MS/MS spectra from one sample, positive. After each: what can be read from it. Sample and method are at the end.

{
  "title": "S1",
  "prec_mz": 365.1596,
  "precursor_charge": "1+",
  "msms": {"157.101": [27, "C12H13+"], "199.111": [32, "C14H15O+"], "227.107": [30, "C15H15O2+"], "241.123": [34, "C16H17O2+"], "255.138": [28, "C17H19O2+"], "259.133": [33, "C16H19O3+"], "273.149": [26, "C17H21O3+ (loss of C2H4O4)"], "287.128": [36, "C17H19O4+ (loss of C2H6O3)"], "301.143": [61, "C18H21O4+ (loss of CH2O2 + H2O)"], "319.154": [36, "C18H23O5+ (loss of CH2O2)"], "329.138": [43, "C19H21O5+ (loss of 2 H2O)"], "347.150": 64, "347.229": 29, "365.160": [100, "precursor"]}
}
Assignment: C19H25O7+; most likely C19H24O7 as [M+H]+. No structure assigned. Observed at 5.5 min.

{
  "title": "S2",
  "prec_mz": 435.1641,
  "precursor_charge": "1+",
  "msms": {"135.080": [12, "C9H11O+"], "255.138": [11, "C17H19O2+"], "283.132": [13, "C18H19O3+"], "297.149": [12, "C19H21O3+"], "311.127": [15, "C19H19O4+"], "325.143": [17, "C20H21O4+"], "339.124": [11, "C20H19O5+ (loss of C2H8O4)"], "357.134": [15, "C20H21O6+ (loss of C2H6O3)"], "371.147": 19, "399.144": [14, "C22H23O7+ (loss of 2 H2O)"], "399.182": 11, "403.142": 11, "417.151": 26, "435.167": [100, "precursor"]}
}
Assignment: Ion formula probably C22H27O9+. This scan alone may not settle the call. Observed at 5.5 min.

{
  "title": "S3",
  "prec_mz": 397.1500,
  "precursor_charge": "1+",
  "msms": {"96.081": 100, "97.084": 44, "213.092": [21, "C14H13O2+"], "215.108": [19, "C14H15O2+"], "245.118": [21, "C15H17O3+"], "273.112": [21, "C16H17O4+"], "301.143": [21, "C18H21O4+ (loss of CH4O5)"], "315.159": 21, "319.118": [27, "C17H19O6+ (loss of C2H6O3)"], "333.133": [21, "C18H21O6+ (loss of CH2O2 + H2O)"], "361.166": 23, "379.133": 23, "379.176": 21, "397.149": [56, "precursor"]}
}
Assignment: C19H25O9+; most likely C19H24O9 as [M+H]+. No structure assigned. Observed at 5.5 min.

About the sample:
Source given for the study: environmental samples
MS platform: Q Exactive
Extract: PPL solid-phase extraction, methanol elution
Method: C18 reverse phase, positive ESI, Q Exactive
Material: seawater dissolved organic matter
Latitude and longitude as deposited: 34.85 N, 121.55 W
Title: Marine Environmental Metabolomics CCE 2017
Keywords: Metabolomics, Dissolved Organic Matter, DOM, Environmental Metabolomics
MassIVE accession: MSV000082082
